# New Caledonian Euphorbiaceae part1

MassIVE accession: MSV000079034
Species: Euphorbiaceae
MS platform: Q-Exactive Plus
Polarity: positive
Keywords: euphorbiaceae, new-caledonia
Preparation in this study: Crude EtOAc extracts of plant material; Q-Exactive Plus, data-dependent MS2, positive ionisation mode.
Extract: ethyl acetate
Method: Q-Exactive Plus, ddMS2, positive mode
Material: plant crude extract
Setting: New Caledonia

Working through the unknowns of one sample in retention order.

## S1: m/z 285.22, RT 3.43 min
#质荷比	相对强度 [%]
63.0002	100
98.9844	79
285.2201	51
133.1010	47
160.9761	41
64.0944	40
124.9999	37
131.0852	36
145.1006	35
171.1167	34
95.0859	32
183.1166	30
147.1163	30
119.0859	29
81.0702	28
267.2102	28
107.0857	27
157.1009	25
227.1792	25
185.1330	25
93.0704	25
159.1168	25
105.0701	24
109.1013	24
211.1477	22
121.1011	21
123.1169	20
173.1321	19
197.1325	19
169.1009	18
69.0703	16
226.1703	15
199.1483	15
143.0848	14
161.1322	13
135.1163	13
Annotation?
By mass alone: 173.1321 C13H17+, 171.1167 C13H15+, 169.1009 C13H13+, 161.1322 C12H17+, 159.1168 C12H15+, 157.1009 C12H13+, 131.0852 C10H11+, 123.1169 C9H15+, 119.0859 C9H11+, 109.1013 C8H13+, 107.0857 C8H11+, 105.0701 C8H9+, 95.0859 C7H11+, 93.0704 C7H9+, 81.0702 C6H9+, 69.0703 C5H9+.

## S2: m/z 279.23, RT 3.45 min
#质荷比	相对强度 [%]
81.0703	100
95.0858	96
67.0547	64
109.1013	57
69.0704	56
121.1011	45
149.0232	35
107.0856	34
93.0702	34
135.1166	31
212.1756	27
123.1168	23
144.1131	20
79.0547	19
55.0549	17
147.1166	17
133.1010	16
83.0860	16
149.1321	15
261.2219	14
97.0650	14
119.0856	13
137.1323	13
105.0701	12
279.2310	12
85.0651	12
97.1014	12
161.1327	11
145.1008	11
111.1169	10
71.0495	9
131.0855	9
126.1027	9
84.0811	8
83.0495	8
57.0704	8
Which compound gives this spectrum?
By mass alone: 149.1321 C11H17+, 147.1166 C11H15+, 137.1323 C10H17+, 126.1027 C6H12N3+, 123.1168 C9H15+, 119.0856 C9H11+, 111.1169 C8H15+, 109.1013 C8H13+, 107.0856 C8H11+, 97.1014 C7H13+, 85.0651 C5H9O+, 83.0860 C6H11+, 79.0547 C6H7+, 71.0495 C4H7O+, 69.0704 C5H9+, 67.0547 C5H7+, 57.0704 C4H9+, 55.0549 C4H7+.

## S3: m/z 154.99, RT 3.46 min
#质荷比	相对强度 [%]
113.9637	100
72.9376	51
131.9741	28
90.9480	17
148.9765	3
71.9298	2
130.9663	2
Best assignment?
Likely inorganic or metal-containing ion. Estimated probability 0.80.

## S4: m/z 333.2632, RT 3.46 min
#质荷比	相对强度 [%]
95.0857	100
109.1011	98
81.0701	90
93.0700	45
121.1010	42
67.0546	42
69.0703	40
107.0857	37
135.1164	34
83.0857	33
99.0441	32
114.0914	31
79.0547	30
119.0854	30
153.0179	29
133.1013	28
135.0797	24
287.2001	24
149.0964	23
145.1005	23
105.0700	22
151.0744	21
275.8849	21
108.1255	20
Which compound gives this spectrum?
By mass alone: 119.0854 C9H11+, 114.0914 C6H12NO+, 109.1011 C8H13+, 107.0857 C8H11+, 105.0700 C8H9+, 99.0441 C5H7O2+, 95.0857 C7H11+, 93.0700 C7H9+, 83.0857 C6H11+, 81.0701 C6H9+, 79.0547 C6H7+, 69.0703 C5H9+, 67.0546 C5H7+.

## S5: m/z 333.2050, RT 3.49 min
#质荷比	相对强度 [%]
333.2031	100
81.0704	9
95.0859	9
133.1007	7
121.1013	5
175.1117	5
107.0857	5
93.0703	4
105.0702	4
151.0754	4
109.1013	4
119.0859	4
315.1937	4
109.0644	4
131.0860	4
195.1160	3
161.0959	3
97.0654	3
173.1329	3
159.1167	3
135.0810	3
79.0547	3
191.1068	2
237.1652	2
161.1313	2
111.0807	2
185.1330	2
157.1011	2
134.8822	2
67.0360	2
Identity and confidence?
By mass alone: 173.1329 C13H17+, 159.1167 C12H15+, 157.1011 C12H13+, 135.0810 C9H11O+, 131.0860 C10H11+, 119.0859 C9H11+, 111.0807 C7H11O+, 109.1013 C8H13+, 107.0857 C8H11+, 105.0702 C8H9+, 97.0654 C6H9O+, 95.0859 C7H11+, 93.0703 C7H9+, 81.0704 C6H9+, 79.0547 C6H7+.

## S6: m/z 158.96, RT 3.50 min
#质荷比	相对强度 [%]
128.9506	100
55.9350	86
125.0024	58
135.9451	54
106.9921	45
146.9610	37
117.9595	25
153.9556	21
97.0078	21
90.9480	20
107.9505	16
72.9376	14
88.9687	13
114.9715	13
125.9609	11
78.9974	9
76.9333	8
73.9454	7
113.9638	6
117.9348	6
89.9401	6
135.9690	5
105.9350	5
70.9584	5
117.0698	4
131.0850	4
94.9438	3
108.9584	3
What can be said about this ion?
Likely inorganic or metal-containing ion. Estimated probability 0.80.

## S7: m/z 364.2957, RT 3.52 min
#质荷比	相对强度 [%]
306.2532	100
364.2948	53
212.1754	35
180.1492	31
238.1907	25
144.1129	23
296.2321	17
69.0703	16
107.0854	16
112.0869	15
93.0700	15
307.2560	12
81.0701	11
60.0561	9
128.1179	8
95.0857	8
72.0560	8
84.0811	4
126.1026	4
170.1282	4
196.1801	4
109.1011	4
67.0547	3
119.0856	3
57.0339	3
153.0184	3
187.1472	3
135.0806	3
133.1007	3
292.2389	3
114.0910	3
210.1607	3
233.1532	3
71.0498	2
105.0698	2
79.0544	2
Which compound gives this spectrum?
By mass alone: 144.1129 C6H14N3O+, 128.1179 C6H14N3+, 112.0869 C5H10N3+, 107.0854 C8H11+, 95.0857 C7H11+, 93.0700 C7H9+, 81.0701 C6H9+, 72.0560 C2H6N3+, 69.0703 C5H9+.

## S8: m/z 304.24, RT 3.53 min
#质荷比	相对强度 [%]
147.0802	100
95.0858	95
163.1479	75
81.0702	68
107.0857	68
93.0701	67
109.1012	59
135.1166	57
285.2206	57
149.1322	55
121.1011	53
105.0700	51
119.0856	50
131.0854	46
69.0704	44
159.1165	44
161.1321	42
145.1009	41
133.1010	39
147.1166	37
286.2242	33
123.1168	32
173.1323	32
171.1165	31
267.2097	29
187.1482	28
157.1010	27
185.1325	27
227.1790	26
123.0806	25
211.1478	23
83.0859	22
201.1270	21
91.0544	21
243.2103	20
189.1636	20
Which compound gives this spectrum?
By mass alone: 173.1323 C13H17+, 171.1165 C13H15+, 163.1479 C12H19+, 161.1321 C12H17+, 157.1010 C12H13+, 149.1322 C11H17+, 147.1166 C11H15+, 145.1009 C11H13+, 131.0854 C10H11+, 123.1168 C9H15+, 123.0806 C8H11O+, 119.0856 C9H11+, 109.1012 C8H13+, 107.0857 C8H11+, 105.0700 C8H9+, 95.0858 C7H11+, 93.0701 C7H9+, 91.0544 C7H7+, 83.0859 C6H11+, 81.0702 C6H9+, 69.0704 C5H9+. Often a marker: 91.0544 (benzyl or tropylium); isomers are possible.

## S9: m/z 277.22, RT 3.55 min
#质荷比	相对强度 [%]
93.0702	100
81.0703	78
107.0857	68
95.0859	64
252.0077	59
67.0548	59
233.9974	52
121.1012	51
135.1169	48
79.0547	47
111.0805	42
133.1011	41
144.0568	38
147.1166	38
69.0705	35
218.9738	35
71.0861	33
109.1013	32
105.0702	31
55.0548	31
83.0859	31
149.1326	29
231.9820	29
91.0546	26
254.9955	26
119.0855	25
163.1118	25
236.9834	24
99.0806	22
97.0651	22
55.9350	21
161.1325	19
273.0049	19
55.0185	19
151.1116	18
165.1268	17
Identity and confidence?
By mass alone: 71.0861 C5H11+, 69.0705 C5H9+, 67.0548 C5H7+, 55.0548 C4H7+, 55.0185 C3H3O+.

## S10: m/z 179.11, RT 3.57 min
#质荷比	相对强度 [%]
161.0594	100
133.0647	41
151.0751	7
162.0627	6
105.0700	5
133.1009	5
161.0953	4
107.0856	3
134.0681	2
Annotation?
No confident match or formula.

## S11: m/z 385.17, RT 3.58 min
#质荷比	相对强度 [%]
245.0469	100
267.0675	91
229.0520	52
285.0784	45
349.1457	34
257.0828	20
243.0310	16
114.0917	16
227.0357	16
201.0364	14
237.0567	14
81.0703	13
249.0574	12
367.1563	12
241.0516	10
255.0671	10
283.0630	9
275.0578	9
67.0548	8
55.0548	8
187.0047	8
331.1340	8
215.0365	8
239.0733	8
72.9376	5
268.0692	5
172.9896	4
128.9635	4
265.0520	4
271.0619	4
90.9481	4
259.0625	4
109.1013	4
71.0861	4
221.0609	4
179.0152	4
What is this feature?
By mass alone: 114.0917 C6H12NO+, 81.0703 C6H9+, 67.0548 C5H7+, 55.0548 C4H7+.

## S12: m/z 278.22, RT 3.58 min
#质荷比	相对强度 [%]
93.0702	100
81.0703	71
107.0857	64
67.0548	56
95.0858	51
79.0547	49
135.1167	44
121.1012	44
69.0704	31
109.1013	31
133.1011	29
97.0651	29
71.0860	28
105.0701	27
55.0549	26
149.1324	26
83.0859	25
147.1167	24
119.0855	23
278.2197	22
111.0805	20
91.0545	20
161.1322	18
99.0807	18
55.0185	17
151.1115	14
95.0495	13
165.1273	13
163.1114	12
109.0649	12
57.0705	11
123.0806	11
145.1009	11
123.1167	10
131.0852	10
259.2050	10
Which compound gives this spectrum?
By mass alone: 123.1167 C9H15+, 111.0805 C7H11O+, 109.1013 C8H13+, 99.0807 C6H11O+, 97.0651 C6H9O+, 95.0858 C7H11+, 83.0859 C6H11+, 81.0703 C6H9+, 71.0860 C5H11+, 69.0704 C5H9+, 67.0548 C5H7+, 57.0705 C4H9+, 55.0549 C4H7+, 55.0185 C3H3O+.

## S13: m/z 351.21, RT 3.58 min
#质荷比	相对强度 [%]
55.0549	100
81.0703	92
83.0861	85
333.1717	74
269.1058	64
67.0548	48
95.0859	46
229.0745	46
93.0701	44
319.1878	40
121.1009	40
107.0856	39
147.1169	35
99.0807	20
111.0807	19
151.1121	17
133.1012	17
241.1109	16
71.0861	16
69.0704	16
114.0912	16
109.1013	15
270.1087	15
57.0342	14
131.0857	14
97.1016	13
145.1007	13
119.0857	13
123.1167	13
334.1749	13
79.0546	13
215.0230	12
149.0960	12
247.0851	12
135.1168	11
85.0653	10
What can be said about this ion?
By mass alone: 151.1121 C10H15O+, 149.0960 C10H13O+, 147.1169 C11H15+, 131.0857 C10H11+, 123.1167 C9H15+, 119.0857 C9H11+, 114.0912 C6H12NO+, 111.0807 C7H11O+, 109.1013 C8H13+, 107.0856 C8H11+, 99.0807 C6H11O+, 97.1016 C7H13+, 95.0859 C7H11+, 93.0701 C7H9+, 85.0653 C5H9O+, 83.0861 C6H11+, 81.0703 C6H9+, 79.0546 C6H7+, 71.0861 C5H11+, 69.0704 C5H9+, 67.0548 C5H7+, 57.0342 C3H5O+, 55.0549 C4H7+.

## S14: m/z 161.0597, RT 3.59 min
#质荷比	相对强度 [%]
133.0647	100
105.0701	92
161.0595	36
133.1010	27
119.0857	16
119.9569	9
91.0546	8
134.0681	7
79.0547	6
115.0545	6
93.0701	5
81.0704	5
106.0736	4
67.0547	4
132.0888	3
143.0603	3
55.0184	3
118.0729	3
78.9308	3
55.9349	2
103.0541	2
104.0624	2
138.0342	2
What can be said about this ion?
By mass alone: 115.0545 C9H7+, 105.0701 C8H9+, 91.0546 C7H7+, 79.0547 C6H7+.

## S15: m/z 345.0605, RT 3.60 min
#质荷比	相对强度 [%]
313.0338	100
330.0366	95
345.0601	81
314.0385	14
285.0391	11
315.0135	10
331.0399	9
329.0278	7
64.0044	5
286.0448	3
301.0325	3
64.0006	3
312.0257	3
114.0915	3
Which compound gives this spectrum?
Unassigned.
